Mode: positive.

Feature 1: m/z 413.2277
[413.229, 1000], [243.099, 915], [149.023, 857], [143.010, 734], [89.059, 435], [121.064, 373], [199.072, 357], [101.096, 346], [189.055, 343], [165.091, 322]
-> Ion formula probably C23H34NaO5+. A better scan would help confirm this. (p = 0.84). Retention 15.1 min.
Peak formulas, by exact mass: 101.096: C6H13O+ | 121.064: C8H9O+ | 143.010: C7H4NaO2+ | 149.023: C8H5O3+ | 165.091: C10H13O2+ | 189.055: C11H9O3+ | 199.072: C11H12NaO2+ | 243.099: C13H16NaO3+ (loss of C10H18O2) | 413.229: precursor
Candidates for C23H34O5 [M+Na]+, with the chance of each: 4% Gitoxigenin, CC12CCC(O)CC1CCC1C2CCC2(C)C(C3=CC(=O)OC3)C(O)CC12O | 3% ALFADOLONE (aDOLONE) ACETATE, BP STANDARD, CC(=O)OCC(=O)C1CCC2C3CCC4CC(O)CCC4(C)C3C(=O)CC12C | 3% Sarmentogenin, CC12CCC(O)CC1CCC1C2C(O)CC2(C)C(C3=CC(=O)OC3)CCC12O | 90% something else

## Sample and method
Source given for the study: environmental samples
Instrument: LTQ Orbitrap Elite
Study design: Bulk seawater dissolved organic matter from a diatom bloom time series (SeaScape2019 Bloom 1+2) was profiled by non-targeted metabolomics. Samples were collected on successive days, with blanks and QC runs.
Preparation in this study: 1 L bulk water filtered (0.2 um), dissolved organic matter extracted by solid phase extraction on PPL (200 mg); LTQ Orbitrap Elite LC-MS.
Extract: solid phase extraction, PPL 200 mg
Material: bulk seawater dissolved organic matter
Dataset: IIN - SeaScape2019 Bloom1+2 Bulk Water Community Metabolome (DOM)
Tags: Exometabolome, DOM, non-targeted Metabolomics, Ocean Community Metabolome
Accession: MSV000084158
